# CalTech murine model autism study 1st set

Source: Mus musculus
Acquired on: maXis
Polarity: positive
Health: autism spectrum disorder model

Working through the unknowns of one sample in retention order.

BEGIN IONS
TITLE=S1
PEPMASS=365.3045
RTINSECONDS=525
85.1002 5 C6H13+
111.1153 3
123.0436 100 C7H7O2+
124.0436 6
133.0638 3
137.0587 8 C8H9O2+
183.1155 3
193.1157 4
195.1442 4
291.2888 5
306.7024 3
309.2820 3
347.2404 6
347.2930 43 C23H39O2+ loss of H2O
348.2980 10
363.2474 8
363.3020 7
365.3036 51 C23H41O3+ precursor
END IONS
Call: C23H41O3+; most likely C23H40O3 as [M+H]+. No structure assigned. (p = 0.83)

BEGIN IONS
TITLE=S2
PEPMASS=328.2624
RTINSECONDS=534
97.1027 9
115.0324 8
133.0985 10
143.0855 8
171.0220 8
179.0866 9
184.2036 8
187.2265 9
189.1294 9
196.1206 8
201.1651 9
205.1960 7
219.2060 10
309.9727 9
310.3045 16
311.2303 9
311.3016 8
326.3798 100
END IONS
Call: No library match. No formula scored well.

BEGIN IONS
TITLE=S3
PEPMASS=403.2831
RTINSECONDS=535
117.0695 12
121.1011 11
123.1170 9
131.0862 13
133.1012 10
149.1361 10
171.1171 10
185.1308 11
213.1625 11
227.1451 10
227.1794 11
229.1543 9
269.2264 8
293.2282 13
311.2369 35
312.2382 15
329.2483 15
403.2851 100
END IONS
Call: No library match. No formula scored well. Fragments with one fitting formula: 121.1011 C9H13+, 117.0695 C9H9+.

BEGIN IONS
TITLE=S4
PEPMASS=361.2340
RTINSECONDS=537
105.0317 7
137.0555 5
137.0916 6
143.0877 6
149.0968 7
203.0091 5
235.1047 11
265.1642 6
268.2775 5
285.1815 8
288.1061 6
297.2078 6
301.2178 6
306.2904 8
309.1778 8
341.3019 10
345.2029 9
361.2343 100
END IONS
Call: Ion formula C20H34NaO4+; adduct and structure open. This scan alone may not settle the call.

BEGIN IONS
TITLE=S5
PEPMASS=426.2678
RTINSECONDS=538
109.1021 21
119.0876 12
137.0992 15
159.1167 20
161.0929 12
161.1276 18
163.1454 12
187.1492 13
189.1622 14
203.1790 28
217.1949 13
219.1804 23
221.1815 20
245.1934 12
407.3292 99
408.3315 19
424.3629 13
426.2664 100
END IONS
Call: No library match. No formula scored well. Fragments with one fitting formula: 161.1276 C7H17N2O2+, 159.1167 C12H15+.

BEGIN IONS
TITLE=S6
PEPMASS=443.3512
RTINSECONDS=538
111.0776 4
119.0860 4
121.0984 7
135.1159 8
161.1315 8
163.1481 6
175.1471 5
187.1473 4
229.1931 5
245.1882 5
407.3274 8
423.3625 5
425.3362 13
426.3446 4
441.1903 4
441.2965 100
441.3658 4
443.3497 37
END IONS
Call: Ion formula C29H47O3+; adduct and structure open. This scan alone may not settle the call. Some main peaks are unassigned, so the spectrum may be mixed.

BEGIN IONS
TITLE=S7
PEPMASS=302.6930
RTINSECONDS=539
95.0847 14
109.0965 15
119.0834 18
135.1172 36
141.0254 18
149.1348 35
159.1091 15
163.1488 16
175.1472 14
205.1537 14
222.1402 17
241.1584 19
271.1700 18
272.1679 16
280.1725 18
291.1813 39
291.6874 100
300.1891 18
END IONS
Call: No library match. No formula scored well. Fragments with one fitting formula: 95.0847 C7H11+.

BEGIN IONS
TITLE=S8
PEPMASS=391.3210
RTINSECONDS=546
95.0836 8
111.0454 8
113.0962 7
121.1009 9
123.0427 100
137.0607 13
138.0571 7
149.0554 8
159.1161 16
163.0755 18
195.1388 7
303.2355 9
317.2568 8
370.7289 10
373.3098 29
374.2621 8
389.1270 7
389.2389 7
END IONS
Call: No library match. No formula scored well. Mass differences fit H2O to 373.3098. Fragments with one fitting formula: 159.1161 C12H15+, 121.1009 C9H13+.

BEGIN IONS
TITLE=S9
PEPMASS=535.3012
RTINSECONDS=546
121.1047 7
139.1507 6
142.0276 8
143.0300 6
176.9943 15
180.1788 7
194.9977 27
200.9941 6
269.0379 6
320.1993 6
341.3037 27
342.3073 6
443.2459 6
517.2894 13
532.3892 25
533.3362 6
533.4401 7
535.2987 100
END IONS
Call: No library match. No formula scored well. Mass differences fit H2O to 517.2894.

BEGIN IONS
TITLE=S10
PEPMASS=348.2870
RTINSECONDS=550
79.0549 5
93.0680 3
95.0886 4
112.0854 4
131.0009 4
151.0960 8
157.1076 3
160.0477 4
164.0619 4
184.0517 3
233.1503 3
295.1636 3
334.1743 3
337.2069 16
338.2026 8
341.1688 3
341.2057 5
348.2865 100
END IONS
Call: Ion formula C20H39NNaO2+; adduct and structure open. This ion alone may not settle the call.

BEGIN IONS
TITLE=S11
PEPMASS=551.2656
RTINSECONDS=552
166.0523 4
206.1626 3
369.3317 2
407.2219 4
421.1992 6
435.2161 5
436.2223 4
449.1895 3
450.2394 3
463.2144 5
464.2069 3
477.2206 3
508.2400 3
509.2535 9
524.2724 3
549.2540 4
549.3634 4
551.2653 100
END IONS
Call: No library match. No formula scored well. Mass differences fit C2H2O to 509.2535.

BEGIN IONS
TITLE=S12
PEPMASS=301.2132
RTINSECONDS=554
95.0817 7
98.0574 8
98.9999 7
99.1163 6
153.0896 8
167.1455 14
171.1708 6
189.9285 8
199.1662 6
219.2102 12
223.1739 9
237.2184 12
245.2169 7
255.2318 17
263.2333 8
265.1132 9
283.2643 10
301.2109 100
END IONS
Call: Ion formula C18H30NaO2+; adduct and structure open. This ion alone may not settle the call.

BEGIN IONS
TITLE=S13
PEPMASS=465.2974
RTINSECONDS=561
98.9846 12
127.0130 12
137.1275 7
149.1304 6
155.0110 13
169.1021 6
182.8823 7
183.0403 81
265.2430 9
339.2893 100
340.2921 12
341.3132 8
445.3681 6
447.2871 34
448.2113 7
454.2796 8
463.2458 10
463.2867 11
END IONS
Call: Ion formula C23H46O7P+; adduct and structure open. This scan alone may not settle the call.

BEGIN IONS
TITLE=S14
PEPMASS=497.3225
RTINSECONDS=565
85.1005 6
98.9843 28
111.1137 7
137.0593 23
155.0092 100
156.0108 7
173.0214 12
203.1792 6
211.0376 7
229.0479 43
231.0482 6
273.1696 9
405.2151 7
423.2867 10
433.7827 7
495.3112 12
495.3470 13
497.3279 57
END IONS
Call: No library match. No formula scored well. Fragments with one fitting formula: 137.0593 C8H9O2+, 85.1005 C6H13+.

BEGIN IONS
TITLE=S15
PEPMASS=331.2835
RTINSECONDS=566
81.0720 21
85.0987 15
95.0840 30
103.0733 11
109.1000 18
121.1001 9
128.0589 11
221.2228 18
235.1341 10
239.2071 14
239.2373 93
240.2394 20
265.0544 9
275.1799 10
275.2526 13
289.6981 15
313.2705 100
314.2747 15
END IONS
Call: Ion formula C19H39O4+; adduct and structure open.

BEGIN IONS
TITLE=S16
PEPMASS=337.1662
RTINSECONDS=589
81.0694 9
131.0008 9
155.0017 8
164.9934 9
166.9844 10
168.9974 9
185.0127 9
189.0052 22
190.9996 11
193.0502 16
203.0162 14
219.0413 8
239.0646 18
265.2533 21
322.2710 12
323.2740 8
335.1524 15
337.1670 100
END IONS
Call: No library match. No formula scored well. Fragments with one fitting formula: 81.0694 C6H9+.

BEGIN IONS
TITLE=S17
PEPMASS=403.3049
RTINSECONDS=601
83.0853 6 C6H11+
123.0450 10
127.1090 3
151.0255 4
171.1376 100 C10H19O2+
172.1386 4
237.1717 4
285.0681 3
END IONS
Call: C22H43O6+; most likely C22H42O6 as [M+H]+. No structure assigned. This scan alone may not settle the call. (p = 0.80).
Candidates for C22H42O6 [M+H]+, with the chance of each: Triethylene glycol bis(2-ethylhexanoate), CCCCC(CC)C(=O)OCCOCCOCCOC(=O)C(CC)CCCC: 11% | none of these: 89%

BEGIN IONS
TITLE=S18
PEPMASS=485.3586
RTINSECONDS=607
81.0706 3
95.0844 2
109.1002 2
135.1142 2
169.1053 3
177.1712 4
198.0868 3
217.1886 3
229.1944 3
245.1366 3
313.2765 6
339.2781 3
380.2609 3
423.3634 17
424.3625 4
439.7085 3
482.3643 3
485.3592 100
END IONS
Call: Ion formula C29H50NaO4+; adduct and structure open. This ion alone may not settle the call.

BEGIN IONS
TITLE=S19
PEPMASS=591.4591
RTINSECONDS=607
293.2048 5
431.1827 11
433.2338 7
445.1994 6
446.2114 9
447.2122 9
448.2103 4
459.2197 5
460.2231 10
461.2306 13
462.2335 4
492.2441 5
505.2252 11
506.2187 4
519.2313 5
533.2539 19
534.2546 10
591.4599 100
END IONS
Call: Tentative composition C34H64NaO6+.

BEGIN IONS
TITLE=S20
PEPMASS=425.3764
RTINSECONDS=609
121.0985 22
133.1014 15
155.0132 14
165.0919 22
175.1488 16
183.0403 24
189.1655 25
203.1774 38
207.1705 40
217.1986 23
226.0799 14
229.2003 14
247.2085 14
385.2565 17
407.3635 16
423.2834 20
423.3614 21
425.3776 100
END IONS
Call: Ion formula C30H49O+; adduct and structure open. This scan alone may not settle the call. Some main peaks are unassigned, so the spectrum may be mixed.

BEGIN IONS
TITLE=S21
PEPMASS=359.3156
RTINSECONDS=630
81.0700 22 C6H9+
83.0833 16
85.0643 9 C5H9O+
85.0994 26
95.0844 23 C7H11+
97.1057 8
98.1085 9
108.0861 10
111.1142 17
123.1137 20
131.0813 7
187.1147 8
267.2674 96 C18H35O+ loss of C3H8O3
268.2665 15
285.2780 16 C18H37O2+ loss of C3H6O2
341.3033 100 C21H41O3+ loss of H2O
342.3115 29
357.1891 9
END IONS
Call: Probably MG 18:0, C21H42O4, as [M+H]+. (p = 0.74)

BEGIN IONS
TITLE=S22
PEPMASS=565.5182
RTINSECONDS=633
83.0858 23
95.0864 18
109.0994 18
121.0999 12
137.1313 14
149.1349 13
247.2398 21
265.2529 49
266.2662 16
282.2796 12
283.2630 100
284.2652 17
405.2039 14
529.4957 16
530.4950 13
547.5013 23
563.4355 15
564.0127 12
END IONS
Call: Ion formula C36H69O4+; adduct and structure open.

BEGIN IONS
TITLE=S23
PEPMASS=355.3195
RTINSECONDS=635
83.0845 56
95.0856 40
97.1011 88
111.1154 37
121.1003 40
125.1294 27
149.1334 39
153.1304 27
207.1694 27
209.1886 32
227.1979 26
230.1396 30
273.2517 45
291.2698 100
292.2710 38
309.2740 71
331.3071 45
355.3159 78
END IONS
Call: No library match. No formula scored well. Fragments with one fitting formula: 121.1003 C9H13+, 97.1011 C7H13+, 95.0856 C7H11+.

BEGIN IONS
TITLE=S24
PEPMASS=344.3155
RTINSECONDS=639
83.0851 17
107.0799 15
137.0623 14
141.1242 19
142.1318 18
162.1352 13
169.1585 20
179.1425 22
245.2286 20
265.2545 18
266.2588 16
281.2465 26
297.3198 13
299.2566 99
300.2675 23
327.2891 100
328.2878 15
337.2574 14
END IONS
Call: C20H42NO3+; most likely C20H38O3 as [M+NH4]+. No structure assigned.

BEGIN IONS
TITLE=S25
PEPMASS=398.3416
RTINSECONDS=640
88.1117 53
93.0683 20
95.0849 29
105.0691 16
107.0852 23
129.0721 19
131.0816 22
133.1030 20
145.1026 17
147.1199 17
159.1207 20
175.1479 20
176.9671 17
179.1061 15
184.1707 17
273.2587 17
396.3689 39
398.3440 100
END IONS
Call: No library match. No formula scored well. Fragments with one fitting formula: 107.0852 C8H11+, 105.0691 C8H9+, 95.0849 C7H11+, 88.1117 C5H14N+.
